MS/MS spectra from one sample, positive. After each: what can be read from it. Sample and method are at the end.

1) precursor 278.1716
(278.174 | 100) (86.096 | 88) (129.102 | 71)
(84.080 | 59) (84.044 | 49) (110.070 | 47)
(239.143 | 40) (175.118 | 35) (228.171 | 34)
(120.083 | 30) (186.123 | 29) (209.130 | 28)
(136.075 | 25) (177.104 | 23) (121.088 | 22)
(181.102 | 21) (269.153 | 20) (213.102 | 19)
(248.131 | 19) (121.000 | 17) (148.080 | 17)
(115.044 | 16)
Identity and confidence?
Fragments with one fitting formula: 84.080 C5H10N+, 84.044 C4H6NO+. Commonly read as 84.080 (lysine or pipecolate immonium), 84.044 (glutamate or glutamine fragment), though other structures fit. No confident formula. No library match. tR 1.4 min.

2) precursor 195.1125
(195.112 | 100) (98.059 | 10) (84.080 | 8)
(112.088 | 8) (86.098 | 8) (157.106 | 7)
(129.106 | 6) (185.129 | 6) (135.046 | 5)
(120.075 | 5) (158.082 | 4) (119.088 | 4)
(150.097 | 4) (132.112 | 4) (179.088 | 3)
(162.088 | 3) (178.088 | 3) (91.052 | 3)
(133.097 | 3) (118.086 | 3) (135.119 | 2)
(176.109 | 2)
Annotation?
Ion formula probably C10H15N2O2+. A better scan would help confirm this. tR 1.4 min.

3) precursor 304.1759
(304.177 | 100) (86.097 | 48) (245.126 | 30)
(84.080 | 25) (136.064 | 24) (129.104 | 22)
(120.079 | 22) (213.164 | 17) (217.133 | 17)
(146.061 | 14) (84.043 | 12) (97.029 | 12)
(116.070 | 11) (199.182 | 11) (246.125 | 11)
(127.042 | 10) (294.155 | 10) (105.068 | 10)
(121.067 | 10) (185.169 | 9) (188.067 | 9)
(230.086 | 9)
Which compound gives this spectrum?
[M+H]+ of C15H21N5O2; a weak lead is N=C(N)NCCCC1NC(=O)C(Cc2ccccc2)NC1=O or something close to it. A better scan would help confirm this. tR 1.4 min.
Peak assignments: 84.080 = C5H10N+; 86.097 = C5H12N+; 97.029 = C5H5O2+; 116.070 = C5H10NO2+; 127.042 = C9H5N+•; 136.064 = C7H8N2O+•; 146.061 = C9H8NO+; 245.126 = C12H15N5O+•; 246.125 = C13H16N3O2+; 304.177 = C15H22N5O2+ (precursor)
Chance of each structure for C15H21N5O2 [M+H]+: N=C(N)NCCCC1NC(=O)C(Cc2ccccc2)NC1=O: 0.53; not listed: 0.47

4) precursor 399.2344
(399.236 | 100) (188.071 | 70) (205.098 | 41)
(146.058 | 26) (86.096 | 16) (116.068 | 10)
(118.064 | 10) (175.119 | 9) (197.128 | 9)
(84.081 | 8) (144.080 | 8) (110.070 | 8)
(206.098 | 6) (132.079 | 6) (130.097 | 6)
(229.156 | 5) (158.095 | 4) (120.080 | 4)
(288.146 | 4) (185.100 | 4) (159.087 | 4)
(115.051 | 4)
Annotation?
[M+H]+ of C17H30N6O5; a weak lead is Pyroglutamylisoleucylarginine, CCC(C)C(NC(=O)C1CCC(=O)N1)C(=O)NC(CCCN=C(N)N)C(=O)O or something close to it. tR 1.4 min.
Peak assignments: 84.081 = C5H10N+; 86.096 = C5H12N+; 115.051 = C4H7N2O2+; 118.064 = C8H8N+; 120.080 = C8H10N+; 130.097 = C5H12N3O+; 144.080 = C10H10N+; 175.119 = C6H15N4O2+; 188.071 = C11H10NO2+; 197.128 = C10H17N2O2+; 205.098 = C11H13N2O2+; 229.156 = C11H21N2O3+; 288.146 = C14H18N5O2+; 399.236 = C17H31N6O5+ (precursor)

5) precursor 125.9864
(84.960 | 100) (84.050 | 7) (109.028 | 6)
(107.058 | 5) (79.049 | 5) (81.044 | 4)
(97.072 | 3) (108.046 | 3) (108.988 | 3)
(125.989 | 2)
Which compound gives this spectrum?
Reads as inorganic or metal-containing ion. tR 1.4 min.

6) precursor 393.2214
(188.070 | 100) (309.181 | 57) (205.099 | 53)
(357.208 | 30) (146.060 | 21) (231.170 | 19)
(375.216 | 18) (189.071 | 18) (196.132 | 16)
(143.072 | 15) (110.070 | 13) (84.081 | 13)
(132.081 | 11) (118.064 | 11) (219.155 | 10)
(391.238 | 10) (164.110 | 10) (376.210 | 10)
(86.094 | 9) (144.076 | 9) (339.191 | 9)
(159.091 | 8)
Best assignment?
Ion formula probably C17H33N2O8+. A better scan would help confirm this. tR 1.5 min.
Peak assignments: 84.081 = C5H10N+; 118.064 = C8H8N+; 132.081 = C9H10N+; 143.072 = C7H11O3+; 146.060 = C9H8NO+; 159.091 = C10H11N2+; 188.070 = C11H10NO2+; 231.170 = C11H23N2O3+; 309.181 = C16H25N2O4+; 339.191 = C17H27N2O5+

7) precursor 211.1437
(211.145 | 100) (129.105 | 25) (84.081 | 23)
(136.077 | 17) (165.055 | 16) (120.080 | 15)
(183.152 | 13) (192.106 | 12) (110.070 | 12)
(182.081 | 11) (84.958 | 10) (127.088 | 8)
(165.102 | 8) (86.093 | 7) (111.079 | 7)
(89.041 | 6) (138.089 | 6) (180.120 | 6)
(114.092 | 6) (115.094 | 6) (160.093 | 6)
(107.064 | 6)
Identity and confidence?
The ion is C11H19N2O2+. A better scan would help confirm this. tR 1.5 min.

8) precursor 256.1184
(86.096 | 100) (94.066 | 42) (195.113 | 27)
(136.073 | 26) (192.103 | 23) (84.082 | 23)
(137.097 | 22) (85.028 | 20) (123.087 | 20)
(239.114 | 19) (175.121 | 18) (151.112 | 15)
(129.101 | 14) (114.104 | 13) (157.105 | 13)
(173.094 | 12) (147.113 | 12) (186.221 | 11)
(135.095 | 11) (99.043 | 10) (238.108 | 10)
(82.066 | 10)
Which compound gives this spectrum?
Ion formula probably C12H18NO5+. tR 1.5 min.
Peak assignments: 84.082 = C5H10N+; 85.028 = C4H5O2+; 86.096 = C5H12N+; 94.066 = C6H8N+; 137.097 = C9H13O+; 151.112 = C10H15O+; 192.103 = C11H14NO2+; 238.108 = C12H16NO4+

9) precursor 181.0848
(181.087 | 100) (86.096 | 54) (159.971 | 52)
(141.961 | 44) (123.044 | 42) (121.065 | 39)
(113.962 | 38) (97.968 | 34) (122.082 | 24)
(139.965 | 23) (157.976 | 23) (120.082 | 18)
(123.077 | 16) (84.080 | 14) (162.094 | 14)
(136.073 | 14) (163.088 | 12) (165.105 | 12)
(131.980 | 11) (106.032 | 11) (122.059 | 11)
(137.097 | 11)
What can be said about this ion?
Reads as inorganic or metal-containing ion. A better scan would help confirm this. tR 1.5 min.

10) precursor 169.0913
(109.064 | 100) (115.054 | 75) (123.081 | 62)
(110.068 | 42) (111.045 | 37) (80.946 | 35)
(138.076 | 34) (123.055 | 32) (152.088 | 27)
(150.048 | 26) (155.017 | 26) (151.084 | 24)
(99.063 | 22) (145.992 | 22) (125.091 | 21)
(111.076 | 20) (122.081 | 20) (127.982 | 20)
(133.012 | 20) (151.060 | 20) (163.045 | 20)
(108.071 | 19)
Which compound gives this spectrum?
No confident formula. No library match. tR 1.5 min.

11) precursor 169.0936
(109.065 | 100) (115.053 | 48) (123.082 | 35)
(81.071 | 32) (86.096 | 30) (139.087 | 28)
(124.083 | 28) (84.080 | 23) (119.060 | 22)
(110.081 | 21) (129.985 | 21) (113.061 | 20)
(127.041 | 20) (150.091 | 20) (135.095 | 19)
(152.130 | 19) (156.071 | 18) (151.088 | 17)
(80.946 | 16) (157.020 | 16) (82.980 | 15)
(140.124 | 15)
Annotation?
No confident formula. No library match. tR 1.5 min.

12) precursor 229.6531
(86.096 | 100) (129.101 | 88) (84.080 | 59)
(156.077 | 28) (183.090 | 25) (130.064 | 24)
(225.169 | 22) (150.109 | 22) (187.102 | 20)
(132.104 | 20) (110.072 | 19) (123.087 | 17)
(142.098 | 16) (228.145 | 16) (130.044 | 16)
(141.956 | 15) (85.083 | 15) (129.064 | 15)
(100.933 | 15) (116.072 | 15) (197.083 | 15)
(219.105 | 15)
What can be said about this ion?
No confident formula. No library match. tR 1.5 min.

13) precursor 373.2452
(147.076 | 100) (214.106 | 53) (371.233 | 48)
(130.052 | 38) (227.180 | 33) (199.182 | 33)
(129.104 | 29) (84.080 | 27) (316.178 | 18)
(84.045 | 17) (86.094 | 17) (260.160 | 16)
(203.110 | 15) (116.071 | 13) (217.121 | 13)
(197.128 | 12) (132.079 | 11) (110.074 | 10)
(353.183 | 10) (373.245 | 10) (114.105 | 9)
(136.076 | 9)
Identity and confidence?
Ion formula probably C17H33N4O5+. A better scan would help confirm this. tR 1.5 min.
Peak assignments: 84.045 = C4H6NO+; 84.080 = C5H10N+; 116.071 = C5H10NO2+; 130.052 = C8H6N2+•; 136.076 = C8H10NO+; 147.076 = C5H11N2O3+; 197.128 = C10H17N2O2+; 214.106 = C8H14N4O3+•; 260.160 = C11H22N3O4+; 373.245 = C17H33N4O5+ (precursor)
Chance of each structure for C17H32N4O5 [M+H]+: Ile-Ile-Gln, CCC(C)C(N)C(=O)NC(C(=O)NC(CCC(N)=O)C(=O)O)C(C)CC: 0.15; Leu-Leu-Gln, CC(C)CC(N)C(=O)NC(CC(C)C)C(=O)NC(CCC(N)=O)C(=O)O: 0.06; Ile-Leu-Gln, CCC(C)C(N)C(=O)NC(CC(C)C)C(=O)NC(CCC(N)=O)C(=O)O: 0.06; Leu-Ile-Gln, CCC(C)C(NC(=O)C(N)CC(C)C)C(=O)NC(CCC(N)=O)C(=O)O: 0.05; not listed: 0.68

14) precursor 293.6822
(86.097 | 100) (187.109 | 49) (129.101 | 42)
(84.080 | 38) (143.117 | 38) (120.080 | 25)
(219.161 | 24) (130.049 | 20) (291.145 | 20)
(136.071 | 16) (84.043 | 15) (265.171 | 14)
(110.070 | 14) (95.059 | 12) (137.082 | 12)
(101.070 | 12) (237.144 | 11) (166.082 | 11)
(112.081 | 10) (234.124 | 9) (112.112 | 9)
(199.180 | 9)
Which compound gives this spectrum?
Fragments with one fitting formula: 86.097 C5H12N+, 84.080 C5H10N+. Commonly read as 86.097 (leucine or isoleucine immonium), 84.080 (lysine or pipecolate immonium), though other structures fit. No confident formula. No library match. tR 1.6 min.

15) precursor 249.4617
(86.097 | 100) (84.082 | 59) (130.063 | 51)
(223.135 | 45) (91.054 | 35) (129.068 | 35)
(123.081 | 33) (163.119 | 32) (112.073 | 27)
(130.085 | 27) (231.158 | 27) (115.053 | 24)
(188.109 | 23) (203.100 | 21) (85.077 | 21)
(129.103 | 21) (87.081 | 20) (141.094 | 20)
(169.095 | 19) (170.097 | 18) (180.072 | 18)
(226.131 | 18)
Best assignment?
No confident formula. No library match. tR 1.6 min.

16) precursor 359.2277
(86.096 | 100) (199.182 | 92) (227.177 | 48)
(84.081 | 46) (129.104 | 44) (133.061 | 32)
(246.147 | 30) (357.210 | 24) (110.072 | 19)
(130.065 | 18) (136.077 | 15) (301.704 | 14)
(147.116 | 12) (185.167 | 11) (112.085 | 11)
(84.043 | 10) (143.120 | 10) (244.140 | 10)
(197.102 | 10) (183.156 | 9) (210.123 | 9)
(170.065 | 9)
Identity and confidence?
Likely formula C16H30N4O5 ([M+H]+, ion C16H31N4O5+). Class: Polypeptides. A better scan would help confirm this. tR 1.6 min.
Peak assignments: 84.081 = C5H10N+; 86.096 = C5H12N+; 110.072 = C5H8N3+; 130.065 = C9H8N+; 133.061 = C4H9N2O3+; 136.077 = C8H10NO+; 147.116 = C11H15+; 199.182 = C11H23N2O+; 227.177 = C12H23N2O2+
Chance of each structure for C16H30N4O5 [M+H]+: Ile-Leu-Asn, CCC(C)C(N)C(=O)NC(CC(C)C)C(=O)NC(CC(N)=O)C(=O)O: 0.05; Leu-Ile-Asn, CCC(C)C(NC(=O)C(N)CC(C)C)C(=O)NC(CC(N)=O)C(=O)O: 0.04; Leu-Leu-Asn, CC(C)CC(N)C(=O)NC(CC(C)C)C(=O)NC(CC(N)=O)C(=O)O: 0.04; Ile-Ile-Asn, CCC(C)C(N)C(=O)NC(C(=O)NC(CC(N)=O)C(=O)O)C(C)CC: 0.03; not listed: 0.84

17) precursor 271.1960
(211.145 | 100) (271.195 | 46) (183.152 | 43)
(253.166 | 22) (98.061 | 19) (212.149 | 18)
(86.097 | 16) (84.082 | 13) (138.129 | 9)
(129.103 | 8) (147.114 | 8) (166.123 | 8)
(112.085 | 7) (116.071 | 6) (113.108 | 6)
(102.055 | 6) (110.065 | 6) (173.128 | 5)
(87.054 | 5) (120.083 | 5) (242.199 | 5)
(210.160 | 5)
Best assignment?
Ion formula probably C12H24N5O2+. What was isolated is the M+1 isotope of that ion. tR 1.6 min.

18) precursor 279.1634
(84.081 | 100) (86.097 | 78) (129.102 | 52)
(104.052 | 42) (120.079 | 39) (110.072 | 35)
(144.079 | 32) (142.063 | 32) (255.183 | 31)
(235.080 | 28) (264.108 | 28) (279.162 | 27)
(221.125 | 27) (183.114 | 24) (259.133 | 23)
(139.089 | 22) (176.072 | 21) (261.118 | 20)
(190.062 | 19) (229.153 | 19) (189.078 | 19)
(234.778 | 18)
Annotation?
Fragments with one fitting formula: 86.097 C5H12N+, 84.081 C5H10N+. Commonly read as 86.097 (leucine or isoleucine immonium), 84.081 (lysine or pipecolate immonium), though other structures fit. No confident formula. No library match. tR 1.7 min.

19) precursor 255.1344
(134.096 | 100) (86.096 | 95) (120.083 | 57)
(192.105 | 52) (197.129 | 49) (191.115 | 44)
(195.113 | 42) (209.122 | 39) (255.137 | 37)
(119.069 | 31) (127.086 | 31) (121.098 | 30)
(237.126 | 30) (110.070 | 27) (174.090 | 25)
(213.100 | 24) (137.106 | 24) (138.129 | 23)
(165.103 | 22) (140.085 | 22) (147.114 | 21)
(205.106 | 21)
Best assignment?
Ion formula probably C12H19N2O4+. tR 1.7 min.

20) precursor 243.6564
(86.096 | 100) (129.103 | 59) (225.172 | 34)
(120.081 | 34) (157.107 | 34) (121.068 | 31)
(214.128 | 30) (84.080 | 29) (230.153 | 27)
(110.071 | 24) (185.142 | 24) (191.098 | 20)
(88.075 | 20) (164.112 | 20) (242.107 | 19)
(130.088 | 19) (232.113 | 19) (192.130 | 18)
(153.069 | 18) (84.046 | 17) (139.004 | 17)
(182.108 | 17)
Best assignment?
No confident formula. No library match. tR 1.7 min.

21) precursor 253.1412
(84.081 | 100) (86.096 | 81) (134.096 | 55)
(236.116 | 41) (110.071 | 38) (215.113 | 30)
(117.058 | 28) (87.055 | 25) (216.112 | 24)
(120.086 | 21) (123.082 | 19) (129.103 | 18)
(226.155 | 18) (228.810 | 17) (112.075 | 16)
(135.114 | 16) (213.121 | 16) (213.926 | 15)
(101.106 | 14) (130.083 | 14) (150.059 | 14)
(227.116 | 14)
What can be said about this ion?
Fragments with one fitting formula: 134.096 C9H12N+, 129.103 C6H13N2O+, 87.055 C3H7N2O+, 86.096 C5H12N+, 84.081 C5H10N+. Commonly read as 86.096 (leucine or isoleucine immonium), 84.081 (lysine or pipecolate immonium), though other structures fit. Candidate ion formulas, none certain: C10H17N6O2+ 0.15. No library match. tR 1.7 min.

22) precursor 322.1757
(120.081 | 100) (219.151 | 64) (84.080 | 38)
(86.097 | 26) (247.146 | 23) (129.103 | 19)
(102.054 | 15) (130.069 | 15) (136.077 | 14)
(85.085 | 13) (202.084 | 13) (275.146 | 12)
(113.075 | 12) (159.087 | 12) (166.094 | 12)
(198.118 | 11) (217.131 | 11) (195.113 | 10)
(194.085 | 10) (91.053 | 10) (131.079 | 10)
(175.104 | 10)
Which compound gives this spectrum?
Likely formula C16H23N3O4 ([M+H]+, ion C16H24N3O4+). A better scan would help confirm this. tR 1.7 min.
Peak assignments: 84.080 = C5H10N+; 86.097 = C5H12N+; 120.081 = C8H10N+; 129.103 = C6H13N2O+; 136.077 = C8H10NO+; 194.085 = C13H10N2+•; 195.113 = C10H15N2O2+; 202.084 = C7H12N3O4+; 219.151 = C13H19N2O+; 247.146 = C14H19N2O2+
Chance of each structure for C16H23N3O4 [M+H]+: Phe-Val-Gly, CC(C)C(NC(=O)C(N)Cc1ccccc1)C(=O)NCC(=O)O: 0.13; Phe-Gly-Val, CC(C)C(NC(=O)CNC(=O)C(N)Cc1ccccc1)C(=O)O: 0.07; Val-Phe-Gly, CC(C)C(N)C(=O)NC(Cc1ccccc1)C(=O)NCC(=O)O: 0.04; not listed: 0.76

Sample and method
Species: Eggerthella lenta
MS platform: maXis
Study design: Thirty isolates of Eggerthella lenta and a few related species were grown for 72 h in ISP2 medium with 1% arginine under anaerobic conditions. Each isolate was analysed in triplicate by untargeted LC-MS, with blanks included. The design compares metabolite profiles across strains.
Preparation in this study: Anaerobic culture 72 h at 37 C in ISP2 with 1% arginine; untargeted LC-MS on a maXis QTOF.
Medium: ISP2 with 1% arginine
Strain: CC86D54
Time: 72 h
Setting: anaerobic, 37 C
Method: maXis
Data set: UCSF E lenta cultures of 30 isolates
